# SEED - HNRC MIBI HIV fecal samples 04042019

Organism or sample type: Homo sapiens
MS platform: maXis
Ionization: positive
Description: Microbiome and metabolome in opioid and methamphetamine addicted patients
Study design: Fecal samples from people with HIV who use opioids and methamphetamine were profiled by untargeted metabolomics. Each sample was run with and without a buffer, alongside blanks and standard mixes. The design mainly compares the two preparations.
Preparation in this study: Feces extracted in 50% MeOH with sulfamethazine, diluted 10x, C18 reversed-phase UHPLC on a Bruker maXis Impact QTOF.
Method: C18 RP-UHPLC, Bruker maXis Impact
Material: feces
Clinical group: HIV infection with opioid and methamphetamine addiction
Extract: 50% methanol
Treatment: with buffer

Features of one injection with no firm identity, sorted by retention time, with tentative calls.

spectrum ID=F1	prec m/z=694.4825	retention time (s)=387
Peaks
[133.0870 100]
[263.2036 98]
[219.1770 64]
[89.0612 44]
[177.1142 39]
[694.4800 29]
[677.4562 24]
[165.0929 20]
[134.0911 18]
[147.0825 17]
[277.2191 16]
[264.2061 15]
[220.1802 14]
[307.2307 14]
Mass differences fit NH3 to 677.4562. No formula scored well. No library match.

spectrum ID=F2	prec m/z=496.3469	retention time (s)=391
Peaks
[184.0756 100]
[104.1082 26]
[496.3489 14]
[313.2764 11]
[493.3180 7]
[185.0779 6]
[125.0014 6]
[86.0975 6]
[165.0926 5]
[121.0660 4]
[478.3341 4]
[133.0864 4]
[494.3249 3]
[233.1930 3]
Fragments with one fitting formula: 104.1082 C5H14NO+, 86.0975 C5H12N+. Commonly read as 104.1082 (choline), though other structures fit. No formula scored well. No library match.

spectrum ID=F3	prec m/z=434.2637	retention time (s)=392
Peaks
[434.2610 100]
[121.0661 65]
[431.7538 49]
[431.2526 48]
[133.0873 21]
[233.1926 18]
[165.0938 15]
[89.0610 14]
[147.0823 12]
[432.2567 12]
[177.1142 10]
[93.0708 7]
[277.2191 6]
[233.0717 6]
Fragments with one fitting formula: 93.0708 C7H9+, 89.0610 C4H9O2+. Commonly read as 89.0610 (polyethylene glycol unit), though other structures fit. No formula scored well. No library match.

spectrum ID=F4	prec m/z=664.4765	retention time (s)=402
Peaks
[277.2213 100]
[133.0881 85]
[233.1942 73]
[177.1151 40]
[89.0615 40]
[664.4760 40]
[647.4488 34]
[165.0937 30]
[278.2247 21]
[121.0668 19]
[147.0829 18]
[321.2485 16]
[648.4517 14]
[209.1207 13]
Mass differences fit NH3 to 647.4488. Formula candidates: C35H70NO8S+, score 0.14. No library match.

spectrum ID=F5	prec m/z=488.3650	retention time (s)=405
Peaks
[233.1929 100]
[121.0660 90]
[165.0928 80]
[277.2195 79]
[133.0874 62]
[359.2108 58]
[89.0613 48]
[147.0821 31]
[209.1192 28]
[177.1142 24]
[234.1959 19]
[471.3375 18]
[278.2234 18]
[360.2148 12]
Mass differences fit NH3 to 471.3375. No formula scored well. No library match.

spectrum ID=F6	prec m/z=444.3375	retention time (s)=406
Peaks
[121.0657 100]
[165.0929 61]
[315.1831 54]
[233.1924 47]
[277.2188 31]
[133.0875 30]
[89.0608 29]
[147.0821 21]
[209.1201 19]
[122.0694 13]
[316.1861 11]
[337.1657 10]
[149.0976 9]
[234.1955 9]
Fragments with one fitting formula: 89.0608 C4H9O2+. Commonly read as 89.0608 (polyethylene glycol unit), though other structures fit. No formula scored well. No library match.

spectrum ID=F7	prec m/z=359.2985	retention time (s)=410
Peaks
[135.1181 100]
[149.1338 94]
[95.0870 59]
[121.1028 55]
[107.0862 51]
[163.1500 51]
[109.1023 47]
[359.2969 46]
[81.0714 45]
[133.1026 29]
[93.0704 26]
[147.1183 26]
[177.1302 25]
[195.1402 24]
Tentatively Lithocholic acid, CC(CCC(=O)O)C1CCC2C3CCC4CC(O)CCC4(C)C3CCC12C (C24H40O3, [M+H-H2O]+). Likely class: Steroids and steroid derivatives.
Possible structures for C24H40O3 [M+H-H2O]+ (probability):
Lithocholic acid, CC(CCC(=O)O)C1CCC2C3CCC4CC(O)CCC4(C)C3CCC12C, p=0.60
CC(CCC(=O)O)C1CCC2C3CCC4CCCC(O)C4(C)C3CCC12C, p=0.04
7alpha-Hydroxy-5beta-cholan-24-oic Acid, CC(CCC(=O)O)C1CCC2C3C(O)CC4CCCCC4(C)C3CCC12C, p=0.03
not listed, p=0.33
Assigned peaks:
81.0714: C6H9+
93.0704: C7H9+
95.0870: C7H11+
107.0862: C8H11+
109.1023: C8H13+
135.1181: C10H15+
149.1338: C11H17+
359.2969: precursor

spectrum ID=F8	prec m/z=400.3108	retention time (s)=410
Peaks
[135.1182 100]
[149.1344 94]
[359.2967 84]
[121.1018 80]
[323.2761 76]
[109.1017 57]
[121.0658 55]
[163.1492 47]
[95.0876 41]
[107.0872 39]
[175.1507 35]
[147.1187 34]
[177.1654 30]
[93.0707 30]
Fragments with one fitting formula: 163.1492 C12H19+, 135.1182 C10H15+, 121.1018 C9H13+, 109.1017 C8H13+, 93.0707 C7H9+. No formula scored well. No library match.

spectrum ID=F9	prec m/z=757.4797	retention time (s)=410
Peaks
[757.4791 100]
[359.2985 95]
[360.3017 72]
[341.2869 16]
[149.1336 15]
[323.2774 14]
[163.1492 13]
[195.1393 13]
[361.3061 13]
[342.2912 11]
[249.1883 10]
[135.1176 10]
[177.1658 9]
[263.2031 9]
Fragments with one fitting formula: 163.1492 C12H19+, 149.1336 C11H17+, 135.1176 C10H15+. No formula scored well. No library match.

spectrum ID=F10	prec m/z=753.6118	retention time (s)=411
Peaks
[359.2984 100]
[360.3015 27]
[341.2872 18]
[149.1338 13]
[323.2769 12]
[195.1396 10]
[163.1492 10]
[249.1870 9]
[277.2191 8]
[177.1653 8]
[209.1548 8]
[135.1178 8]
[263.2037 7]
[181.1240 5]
Ion formula C48H81O6+; adduct and structure open. Some main peaks are unassigned, so the spectrum may be mixed.

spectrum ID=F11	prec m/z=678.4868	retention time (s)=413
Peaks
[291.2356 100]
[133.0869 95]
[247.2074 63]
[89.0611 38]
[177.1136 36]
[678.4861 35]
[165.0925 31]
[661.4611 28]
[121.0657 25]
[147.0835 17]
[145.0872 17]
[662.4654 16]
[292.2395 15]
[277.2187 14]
Mass differences fit NH3 to 661.4611. Fragments with one fitting formula: 89.0611 C4H9O2+. Commonly read as 89.0611 (polyethylene glycol unit), though other structures fit. No formula scored well. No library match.

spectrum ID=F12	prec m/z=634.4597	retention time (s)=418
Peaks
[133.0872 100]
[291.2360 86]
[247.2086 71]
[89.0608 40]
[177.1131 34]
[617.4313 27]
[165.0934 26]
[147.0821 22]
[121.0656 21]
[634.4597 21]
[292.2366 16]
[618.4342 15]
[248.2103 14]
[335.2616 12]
Mass differences fit NH3 to 617.4313. Fragments with one fitting formula: 89.0608 C4H9O2+. Commonly read as 89.0608 (polyethylene glycol unit), though other structures fit. No formula scored well. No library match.

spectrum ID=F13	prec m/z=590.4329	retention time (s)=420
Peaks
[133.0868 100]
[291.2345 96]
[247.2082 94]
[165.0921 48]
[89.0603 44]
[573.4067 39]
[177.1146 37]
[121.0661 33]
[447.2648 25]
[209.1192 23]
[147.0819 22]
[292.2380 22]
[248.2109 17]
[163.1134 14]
Mass differences fit NH3 to 573.4067. Fragments with one fitting formula: 89.0603 C4H9O2+. Commonly read as 89.0603 (polyethylene glycol unit), though other structures fit. No formula scored well. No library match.

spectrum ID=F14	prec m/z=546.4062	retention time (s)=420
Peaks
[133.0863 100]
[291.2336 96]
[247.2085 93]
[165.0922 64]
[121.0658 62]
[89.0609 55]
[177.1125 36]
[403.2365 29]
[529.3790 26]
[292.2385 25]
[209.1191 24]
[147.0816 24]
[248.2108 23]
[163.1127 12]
Mass differences fit NH3 to 529.3790. Fragments with one fitting formula: 89.0609 C4H9O2+. Commonly read as 89.0609 (polyethylene glycol unit), though other structures fit. No formula scored well. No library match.

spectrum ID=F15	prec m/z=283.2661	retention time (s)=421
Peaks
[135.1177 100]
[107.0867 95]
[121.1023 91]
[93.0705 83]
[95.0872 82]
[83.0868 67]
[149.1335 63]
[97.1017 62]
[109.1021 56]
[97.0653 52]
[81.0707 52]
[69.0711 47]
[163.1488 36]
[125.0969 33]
C18H35O2+; most likely C18H34O2 as [M+H]+. No structure assigned. Likely class: Fatty Acyls.
Assigned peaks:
69.0711: C5H9+
81.0707: C6H9+
83.0868: C6H11+
93.0705: C7H9+
97.0653: C6H9O+
97.1017: C7H13+
107.0867: C8H11+
109.1021: C8H13+
121.1023: C9H13+
125.0969: C8H13O+
135.1177: C10H15+
149.1335: C11H17+

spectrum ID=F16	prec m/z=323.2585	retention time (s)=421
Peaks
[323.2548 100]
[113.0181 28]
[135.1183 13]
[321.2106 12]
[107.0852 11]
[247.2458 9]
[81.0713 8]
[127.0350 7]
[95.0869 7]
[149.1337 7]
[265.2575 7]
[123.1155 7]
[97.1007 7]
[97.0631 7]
Best ion formula, uncertain: C18H36NaO3+. This scan alone may not settle the call.

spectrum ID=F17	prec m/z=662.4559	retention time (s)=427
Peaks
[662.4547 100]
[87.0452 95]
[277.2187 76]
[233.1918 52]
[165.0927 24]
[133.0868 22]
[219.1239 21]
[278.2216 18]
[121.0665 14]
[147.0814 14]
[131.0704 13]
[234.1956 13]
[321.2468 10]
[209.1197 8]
Fragments with one fitting formula: 87.0452 C4H7O2+. No formula scored well. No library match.

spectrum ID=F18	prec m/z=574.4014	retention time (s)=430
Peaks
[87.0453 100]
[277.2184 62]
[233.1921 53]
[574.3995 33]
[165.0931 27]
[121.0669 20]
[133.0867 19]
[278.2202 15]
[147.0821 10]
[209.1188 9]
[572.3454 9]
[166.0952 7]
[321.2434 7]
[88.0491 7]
C30H56NO9+; most likely C30H52O9 as [M+NH4]+. No structure assigned. This scan alone may not settle the call.
Possible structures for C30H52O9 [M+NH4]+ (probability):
CC(=O)OCCOCCOCCOCCOCCOCCOCCOc1ccc(C(C)(C)CC(C)(C)C)cc1 (in silico), p=0.16
CCCCCCCCc1ccc(OCCOCCOCCOCCOCCOCCOCCOC(C)=O)cc1, p=0.15
CCCCCCCCc1ccc(OCCOCCOCCOCCOCCOCCOCCOCC=O)cc1, p=0.04
not listed, p=0.65
Assigned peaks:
87.0453: C4H7O2+
209.1188: C12H17O3+
277.2184: C18H29O2+
321.2434: C20H33O3+
574.3995: precursor

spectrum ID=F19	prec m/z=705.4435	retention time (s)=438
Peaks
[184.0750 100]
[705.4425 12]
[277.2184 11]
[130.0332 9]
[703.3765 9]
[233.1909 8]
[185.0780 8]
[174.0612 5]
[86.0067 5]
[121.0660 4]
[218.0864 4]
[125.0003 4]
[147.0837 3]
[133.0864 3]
Tentatively the lipid PS 29:3 (C35H62NO10P, [M+NH4]+).
Assigned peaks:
121.0660: C8H9O+
184.0750: C12H10NO+
233.1909: C16H25O+
277.2184: C18H29O2+
705.4425: precursor

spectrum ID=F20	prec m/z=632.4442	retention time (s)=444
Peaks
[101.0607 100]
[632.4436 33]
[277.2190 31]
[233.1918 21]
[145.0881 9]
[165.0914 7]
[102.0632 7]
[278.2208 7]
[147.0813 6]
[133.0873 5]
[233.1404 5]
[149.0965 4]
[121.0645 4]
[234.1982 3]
Tentatively CCCCCCCCc1ccc(OCCOCCOCCOCCOCCOCCOCCOCCC(=O)OCC)cc1 or a related isomer (C33H58O10, [M+NH4]+).
Possible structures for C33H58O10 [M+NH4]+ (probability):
CCC(=O)OCCOCCOCCOCCOCCOCCOCCOCCOc1ccc(C(C)(C)CC(C)(C)C)cc1 (in silico), p=0.08
CCCCCCCCc1ccc(OCCOCCOCCOCCOCCOCCOCCOCCC(=O)OCC)cc1, p=0.03
not listed, p=0.89
Assigned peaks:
101.0607: C5H9O2+
147.0813: C10H11O+
165.0914: C10H13O2+
233.1918: C16H25O+
632.4436: precursor

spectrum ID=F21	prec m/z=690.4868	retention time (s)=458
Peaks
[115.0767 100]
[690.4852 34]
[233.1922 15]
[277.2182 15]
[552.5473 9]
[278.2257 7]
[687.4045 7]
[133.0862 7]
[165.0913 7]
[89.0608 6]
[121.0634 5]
Fragments with one fitting formula: 115.0767 C6H11O2+, 89.0608 C4H9O2+. No formula scored well. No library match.

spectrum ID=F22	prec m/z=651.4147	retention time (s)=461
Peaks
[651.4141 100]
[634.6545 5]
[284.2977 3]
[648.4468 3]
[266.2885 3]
Ion formula C34H60NaO10+; adduct and structure open. This ion alone may not settle the call.

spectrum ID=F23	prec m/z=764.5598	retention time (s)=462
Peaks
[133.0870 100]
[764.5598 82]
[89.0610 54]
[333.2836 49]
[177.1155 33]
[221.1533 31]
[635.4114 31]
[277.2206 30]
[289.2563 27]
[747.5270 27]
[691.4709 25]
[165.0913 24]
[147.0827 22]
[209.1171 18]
Mass differences fit NH3 to 747.5270. Fragments with one fitting formula: 89.0610 C4H9O2+. Commonly read as 89.0610 (polyethylene glycol unit), though other structures fit. No formula scored well. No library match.

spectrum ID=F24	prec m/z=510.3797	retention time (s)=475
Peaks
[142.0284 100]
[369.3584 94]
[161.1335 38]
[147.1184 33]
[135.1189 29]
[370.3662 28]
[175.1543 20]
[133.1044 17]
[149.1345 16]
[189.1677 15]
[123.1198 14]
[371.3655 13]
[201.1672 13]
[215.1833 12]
Mass differences fit C2H8NO4P to 369.3584. No formula scored well. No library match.

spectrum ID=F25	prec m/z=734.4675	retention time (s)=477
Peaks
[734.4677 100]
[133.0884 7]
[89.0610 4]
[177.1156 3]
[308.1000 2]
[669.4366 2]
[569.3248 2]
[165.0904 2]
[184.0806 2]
Best ion formula, uncertain: C37H68NO13+.
Possible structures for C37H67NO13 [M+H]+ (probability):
CCCCCCCCC(=O)OCCOCCOCCOCCOCCOCCOCCOCCOCCOCCOCCOc1ccc(N)cc1, p=0.16
CCCCCCCOCCOCCOCCOCCOCCOCCOCCOCCOCCOCCOCCOc1ccc(NC(C)=O)cc1, p=0.08
not listed, p=0.76
Assigned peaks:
89.0610: C4H9O2+
165.0904: C10H13O2+
184.0806: C5H14NO6+
308.1000: C11H18NO9+
669.4366: C33H65O13+ loss of C4H3N
734.4677: precursor

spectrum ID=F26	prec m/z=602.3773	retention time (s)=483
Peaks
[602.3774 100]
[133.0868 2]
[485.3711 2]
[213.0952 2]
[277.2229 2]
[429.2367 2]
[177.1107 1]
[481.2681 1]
Best ion formula, uncertain: C27H56NO13+.
Assigned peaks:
177.1107: C8H17O4+
213.0952: C7H17O7+
429.2367: C18H37O11+
602.3774: precursor

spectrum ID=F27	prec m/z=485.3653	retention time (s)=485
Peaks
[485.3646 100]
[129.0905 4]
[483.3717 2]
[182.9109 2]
C29H50NaO4+; most likely C29H50O4 as [M+Na]+. No structure assigned. Likely class: Prenol lipids. This ion alone may not settle the call.
Assigned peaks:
129.0905: C7H13O2+
485.3646: precursor

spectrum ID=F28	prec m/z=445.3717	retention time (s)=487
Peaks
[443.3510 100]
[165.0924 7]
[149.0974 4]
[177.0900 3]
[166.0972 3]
Ion formula C29H49O3+; adduct and structure open. This scan alone may not settle the call.

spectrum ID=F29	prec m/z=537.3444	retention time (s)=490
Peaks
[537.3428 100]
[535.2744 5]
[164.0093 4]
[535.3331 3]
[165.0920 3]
Reads as siloxane background ion. This scan alone may not settle the call.
